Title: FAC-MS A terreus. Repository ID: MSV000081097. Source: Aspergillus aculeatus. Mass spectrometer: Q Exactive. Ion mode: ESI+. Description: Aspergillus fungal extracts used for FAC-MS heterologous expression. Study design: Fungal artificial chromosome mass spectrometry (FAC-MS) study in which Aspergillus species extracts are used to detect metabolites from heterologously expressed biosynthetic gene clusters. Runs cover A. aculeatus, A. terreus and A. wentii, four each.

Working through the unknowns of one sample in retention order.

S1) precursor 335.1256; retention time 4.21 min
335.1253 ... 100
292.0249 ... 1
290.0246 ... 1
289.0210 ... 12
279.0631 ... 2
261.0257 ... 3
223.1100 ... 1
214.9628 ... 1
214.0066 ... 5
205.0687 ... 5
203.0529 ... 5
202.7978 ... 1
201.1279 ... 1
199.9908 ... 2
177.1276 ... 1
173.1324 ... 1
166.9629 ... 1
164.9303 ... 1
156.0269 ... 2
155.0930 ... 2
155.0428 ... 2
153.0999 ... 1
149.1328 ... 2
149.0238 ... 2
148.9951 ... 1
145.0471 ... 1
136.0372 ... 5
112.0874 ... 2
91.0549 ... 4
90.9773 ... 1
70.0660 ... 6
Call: Fragments with one fitting formula: 155.0930 C6H11N4O+, 112.0874 C5H10N3+, 91.0549 C7H7+, 70.0660 C4H8N+.

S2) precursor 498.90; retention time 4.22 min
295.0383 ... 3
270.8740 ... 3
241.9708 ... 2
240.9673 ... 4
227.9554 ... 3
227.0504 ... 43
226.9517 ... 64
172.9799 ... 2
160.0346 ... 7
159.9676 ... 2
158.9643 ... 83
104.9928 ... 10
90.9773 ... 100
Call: Probably not a sample metabolite as such: salt cluster ion, C7H3O10F6Na6+.

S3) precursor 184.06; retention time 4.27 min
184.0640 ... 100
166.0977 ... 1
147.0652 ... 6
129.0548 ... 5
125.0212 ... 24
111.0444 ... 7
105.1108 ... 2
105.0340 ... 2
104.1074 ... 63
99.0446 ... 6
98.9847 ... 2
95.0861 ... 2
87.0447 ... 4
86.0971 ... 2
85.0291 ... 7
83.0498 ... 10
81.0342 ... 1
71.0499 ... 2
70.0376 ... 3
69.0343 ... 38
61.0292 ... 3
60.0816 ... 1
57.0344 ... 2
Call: Fragments with one fitting formula: 111.0444 C6H7O2+, 99.0446 C5H7O2+, 87.0447 C4H7O2+, 85.0291 C4H5O2+, 83.0498 C5H7O+, 69.0343 C4H5O+.

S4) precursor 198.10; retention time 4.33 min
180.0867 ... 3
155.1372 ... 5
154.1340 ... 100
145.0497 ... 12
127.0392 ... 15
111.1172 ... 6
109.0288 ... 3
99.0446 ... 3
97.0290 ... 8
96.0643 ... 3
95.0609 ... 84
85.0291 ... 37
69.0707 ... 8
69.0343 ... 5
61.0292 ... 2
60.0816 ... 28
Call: Fragments with one fitting formula: 95.0609 C5H7N2+, 69.0707 C5H9+, 60.0816 C3H10N+.

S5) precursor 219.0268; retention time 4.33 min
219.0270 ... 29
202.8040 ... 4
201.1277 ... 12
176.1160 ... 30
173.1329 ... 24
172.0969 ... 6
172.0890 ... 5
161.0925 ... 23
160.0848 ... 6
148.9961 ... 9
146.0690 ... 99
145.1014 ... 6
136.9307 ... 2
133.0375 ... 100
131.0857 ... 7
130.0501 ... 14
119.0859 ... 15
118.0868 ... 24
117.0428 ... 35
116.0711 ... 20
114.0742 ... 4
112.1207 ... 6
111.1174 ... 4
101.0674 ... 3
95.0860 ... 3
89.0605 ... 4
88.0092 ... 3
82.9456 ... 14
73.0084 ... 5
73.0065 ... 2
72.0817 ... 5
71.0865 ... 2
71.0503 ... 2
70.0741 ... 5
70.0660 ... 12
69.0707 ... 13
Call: Fragments with one fitting formula: 130.0501 C5H8NO3+, 70.0660 C4H8N+.

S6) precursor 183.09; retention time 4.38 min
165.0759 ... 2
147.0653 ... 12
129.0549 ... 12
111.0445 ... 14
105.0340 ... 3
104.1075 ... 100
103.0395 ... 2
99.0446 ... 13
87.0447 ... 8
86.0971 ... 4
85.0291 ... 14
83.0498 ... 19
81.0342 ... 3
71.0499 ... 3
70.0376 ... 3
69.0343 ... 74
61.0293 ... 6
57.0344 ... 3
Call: Fragments with one fitting formula: 111.0445 C6H7O2+, 104.1075 C5H14NO+, 61.0293 C2H5O2+.

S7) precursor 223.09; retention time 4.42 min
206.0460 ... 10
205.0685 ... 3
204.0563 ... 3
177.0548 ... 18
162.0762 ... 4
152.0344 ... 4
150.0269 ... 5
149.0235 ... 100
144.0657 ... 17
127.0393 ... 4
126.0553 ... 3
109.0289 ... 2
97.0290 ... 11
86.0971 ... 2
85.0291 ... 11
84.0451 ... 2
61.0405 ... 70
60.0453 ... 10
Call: Fragments with one fitting formula: 60.0453 C2H6NO+.

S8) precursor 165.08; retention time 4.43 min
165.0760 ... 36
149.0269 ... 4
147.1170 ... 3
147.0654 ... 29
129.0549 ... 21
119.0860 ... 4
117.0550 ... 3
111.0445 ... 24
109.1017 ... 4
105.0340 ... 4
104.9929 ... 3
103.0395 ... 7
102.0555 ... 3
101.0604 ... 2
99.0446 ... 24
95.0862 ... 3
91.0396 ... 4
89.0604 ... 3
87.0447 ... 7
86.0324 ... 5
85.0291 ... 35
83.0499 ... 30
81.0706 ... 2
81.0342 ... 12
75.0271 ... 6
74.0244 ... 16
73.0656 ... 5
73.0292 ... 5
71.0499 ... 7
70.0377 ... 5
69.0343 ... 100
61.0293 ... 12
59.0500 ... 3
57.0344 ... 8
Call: Fragments with one fitting formula: 111.0445 C6H7O2+, 99.0446 C5H7O2+, 71.0499 C4H7O+, 57.0344 C3H5O+.
